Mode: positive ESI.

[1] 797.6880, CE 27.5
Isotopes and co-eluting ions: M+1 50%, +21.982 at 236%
70.881 / 0.06, 91.954 / 0.10, 184.074 / 1.00 [C5H15NO4P+], 264.270 / 0.12 [C18H34N+], 285.039 / 0.06, 512.248 / 0.06, 695.888 / 0.07
Annotation: Ion formula probably C47H94N2O5P+. This ion alone may not settle the call. Estimated probability 0.88. Retention 1011 s.

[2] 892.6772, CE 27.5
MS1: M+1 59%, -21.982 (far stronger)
86.097 / 0.36 [C5H12N+], 91.950 / 0.46, 95.086 / 0.12 [C7H11+], 96.873 / 0.11, 146.982 / 1.00 [C2H5NaO4P+], 184.074 / 0.11, 307.733 / 0.11, 501.016 / 0.11, 652.257 / 0.11, 709.608 / 0.55, 725.760 / 0.11, 833.601 / 0.20 [C47H87NaO8P+ (loss of C3H9N)]
Annotation: Likely formula C50H96NO8P ([M+Na]+, ion C50H96NNaO8P+). Class: Glycerophospholipids. Estimated probability 0.84. Retention 1044 s.

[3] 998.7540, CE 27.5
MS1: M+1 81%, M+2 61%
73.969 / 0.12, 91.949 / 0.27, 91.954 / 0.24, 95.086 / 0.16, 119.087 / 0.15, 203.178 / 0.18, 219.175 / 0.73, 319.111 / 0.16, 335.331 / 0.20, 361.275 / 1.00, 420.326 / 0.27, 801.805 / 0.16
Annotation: Low-mass fragments fit 119.087 C9H11+, 95.086 C7H11+. No formula scored well. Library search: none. Retention 1011 s.

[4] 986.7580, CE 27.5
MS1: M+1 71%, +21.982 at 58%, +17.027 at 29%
91.952 / 0.18, 95.086 / 0.06 [C7H11+], 99.964 / 0.04, 115.007 / 0.04, 282.280 / 1.00 [C18H36NO+], 282.309 / 0.06, 372.268 / 0.05, 376.150 / 0.05, 436.686 / 0.04, 525.528 / 0.04, 530.824 / 0.04, 737.313 / 0.05
Annotation: Ion formula probably C59H105NO8P+. This scan alone may not settle the call. Estimated probability 0.70. Retention 1041 s.
Chance of each structure for C59H104NO8P [M+H]+: 7% CCC=CCC=CCC=CCC=CCC=CCCCC(=O)OC(COC=CCCCCCCC=CCCCCCCCC)COP(=O)(O)OCCNC(=O)CCCCCCCCCCCCCCC; 4% CCCCCC=CCC=CCC=CCC=CCCCC(=O)OC(COC=CCCCCCCC=CCC=CCCCCC)COP(=O)(O)OCCNC(=O)CCCCCCCCCCCCCCC; 3% CCC=CCC=CCC=CCC=CCC=CCCCC(=O)OC(COC=CCCCCCCCCCCC=CCCCC)COP(=O)(O)OCCNC(=O)CCCCCCCCCCCCCCC; 3% CCC=CCC=CCC=CCC=CCC=CCC=CCCCCC(=O)OC(COC=CCCCCCCCCCCCC)COP(=O)(O)OCCNC(=O)CCCCCCCCCCCCCCC; 3% CCC=CCC=CCC=CCC=CCCCCCCC(=O)OC(COC=CCCCCCCC=CCC=CCCCCC)COP(=O)(O)OCCNC(=O)CCCCCCCCCCCCCCC; 80% something else

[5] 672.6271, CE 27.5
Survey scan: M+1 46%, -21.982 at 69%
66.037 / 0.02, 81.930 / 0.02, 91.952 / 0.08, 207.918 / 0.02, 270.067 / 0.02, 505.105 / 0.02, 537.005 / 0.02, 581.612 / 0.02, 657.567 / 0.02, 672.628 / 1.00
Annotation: The ion is C42H83NNaO3+. This ion alone may not settle the call. Retention 1028 s.

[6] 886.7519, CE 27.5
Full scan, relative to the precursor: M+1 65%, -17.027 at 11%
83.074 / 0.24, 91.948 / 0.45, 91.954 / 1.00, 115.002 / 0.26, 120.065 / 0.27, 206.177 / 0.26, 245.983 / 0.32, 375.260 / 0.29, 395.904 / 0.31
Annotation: Low-mass fragments fit 120.065 C4H10NO3+, 115.002 C4H3O4+. No formula scored well. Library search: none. Retention 1032 s.

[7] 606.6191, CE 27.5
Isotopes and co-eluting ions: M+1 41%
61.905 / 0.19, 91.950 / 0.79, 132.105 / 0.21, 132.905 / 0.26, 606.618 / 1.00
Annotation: Ion formula probably C40H80NO2+. This ion alone may not settle the call. Some main peaks are unassigned, so the spectrum may be mixed. Retention 1038 s.

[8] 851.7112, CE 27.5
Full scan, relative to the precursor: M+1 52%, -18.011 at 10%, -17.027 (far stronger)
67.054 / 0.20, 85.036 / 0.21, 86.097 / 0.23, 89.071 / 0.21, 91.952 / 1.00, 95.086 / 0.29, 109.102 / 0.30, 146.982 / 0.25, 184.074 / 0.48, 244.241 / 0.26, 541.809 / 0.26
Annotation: Low-mass fragments fit 109.102 C8H13+, 95.086 C7H11+, 89.071 C3H9N2O+, 86.097 C5H12N+, 67.054 C5H7+. No formula scored well. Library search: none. Retention 1023 s.

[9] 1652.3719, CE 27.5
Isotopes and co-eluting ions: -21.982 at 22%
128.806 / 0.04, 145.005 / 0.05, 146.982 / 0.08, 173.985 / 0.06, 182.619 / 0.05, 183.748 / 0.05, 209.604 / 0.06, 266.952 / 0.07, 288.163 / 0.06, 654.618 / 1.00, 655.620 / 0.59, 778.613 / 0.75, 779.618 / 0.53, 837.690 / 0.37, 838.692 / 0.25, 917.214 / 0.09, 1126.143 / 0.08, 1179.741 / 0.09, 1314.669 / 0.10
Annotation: The ion is C94H190N4NaO12P2+. This ion alone may not settle the call. Some main peaks are unassigned, so the spectrum may be mixed. Retention 1013 s.

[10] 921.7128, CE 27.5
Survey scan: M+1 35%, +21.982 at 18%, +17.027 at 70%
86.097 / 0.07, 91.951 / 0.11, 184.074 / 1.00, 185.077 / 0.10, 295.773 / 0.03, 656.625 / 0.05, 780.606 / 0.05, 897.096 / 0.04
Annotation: Lipid PC 46:5 (C54H98NO8P, [M+H]+); chains and positions are not fixed. What was isolated is the M+1 isotope of that ion. Estimated probability 0.93. Retention 1010 s.

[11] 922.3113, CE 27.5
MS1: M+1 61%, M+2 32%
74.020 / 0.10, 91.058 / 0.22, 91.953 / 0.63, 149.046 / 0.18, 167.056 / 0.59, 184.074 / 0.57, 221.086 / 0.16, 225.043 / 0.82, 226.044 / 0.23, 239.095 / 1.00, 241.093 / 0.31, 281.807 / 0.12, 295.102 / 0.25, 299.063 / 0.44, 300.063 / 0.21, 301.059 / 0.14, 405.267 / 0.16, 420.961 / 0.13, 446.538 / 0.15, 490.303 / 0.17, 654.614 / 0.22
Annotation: Likely siloxane background ion. Estimated probability 0.95. Retention 1027 s.

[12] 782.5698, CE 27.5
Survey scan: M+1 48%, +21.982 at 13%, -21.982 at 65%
91.951 / 0.05, 184.074 / 1.00 [C5H15NO4P+], 235.896 / 0.04, 267.010 / 0.04
Annotation: Likely formula C44H80NO8P ([M+H]+, ion C44H81NO8P+). Class: Glycerophospholipids. Estimated probability 0.86. Retention 1049 s.

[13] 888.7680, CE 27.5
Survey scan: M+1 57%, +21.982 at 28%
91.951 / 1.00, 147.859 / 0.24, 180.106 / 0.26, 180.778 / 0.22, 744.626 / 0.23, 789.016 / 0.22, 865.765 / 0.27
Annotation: Ion formula probably C55H102NO7+. This ion alone may not settle the call. Some main peaks are unassigned, so the spectrum may be mixed. Retention 1054 s.

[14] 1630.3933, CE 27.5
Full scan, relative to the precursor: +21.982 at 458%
113.400 / 0.08, 121.666 / 0.08, 133.318 / 0.08, 159.132 / 0.08, 161.570 / 0.10, 184.074 / 1.00 [C5H15NO4P+], 207.419 / 0.10, 222.782 / 0.10, 319.406 / 0.13, 324.270 / 0.12, 324.387 / 0.10, 475.171 / 0.16, 778.614 / 0.21, 779.621 / 0.17, 1383.421 / 0.20
Annotation: Likely the lipid SM 42:1;O2 (C47H95N2O6P, [2M+H]+). This ion alone may not settle the call. Estimated probability 0.71. Retention 1014 s.

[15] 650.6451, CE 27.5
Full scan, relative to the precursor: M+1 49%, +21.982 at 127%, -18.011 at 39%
57.070 / 0.03, 60.045 / 0.18 [C2H6NO+], 67.055 / 0.06 [C5H7+], 69.070 / 0.04, 81.070 / 0.07 [C6H9+], 83.086 / 0.06 [C6H11+], 91.949 / 0.04, 91.955 / 0.04, 95.086 / 0.09 [C7H11+], 97.102 / 0.07 [C7H13+], 109.102 / 0.07 [C8H13+], 111.117 / 0.04 [C8H15+], 123.117 / 0.05 [C9H15+], 264.270 / 0.05 [C18H34N+], 266.285 / 0.34 [C18H36N+], 284.296 / 0.59 [C18H38NO+], 302.307 / 0.11 [C18H40NO2+], 366.376 / 0.04, 614.620 / 0.05, 632.636 / 1.00 [C42H82NO2+ (loss of H2O)]
Annotation: A weak lead: Cer 42:1;O2, C42H83NO3, [M+H]+. Estimated probability 0.65. Retention 1026 s.

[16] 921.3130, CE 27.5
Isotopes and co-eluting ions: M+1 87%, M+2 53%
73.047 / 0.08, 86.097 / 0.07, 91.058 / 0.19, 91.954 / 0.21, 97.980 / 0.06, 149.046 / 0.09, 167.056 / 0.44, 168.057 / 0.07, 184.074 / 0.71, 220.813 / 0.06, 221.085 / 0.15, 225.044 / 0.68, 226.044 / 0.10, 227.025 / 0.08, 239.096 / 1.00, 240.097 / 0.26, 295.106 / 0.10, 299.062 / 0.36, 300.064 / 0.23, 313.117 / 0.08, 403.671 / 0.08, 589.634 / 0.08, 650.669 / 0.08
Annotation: Likely siloxane background ion. Estimated probability 0.95. Retention 1027 s.

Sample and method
Source: Mus musculus
MS platform: Thermo Q Exactive Orbitrap
Sample metadata: medium: control diet; treatment: dimethyl fumarate; material: blood plasma; sample source: Plasma; diet: ctrl; chromatography: Reversed phase; Thermo Acclaim C30 (150 x 2.1mm,3um)
Project: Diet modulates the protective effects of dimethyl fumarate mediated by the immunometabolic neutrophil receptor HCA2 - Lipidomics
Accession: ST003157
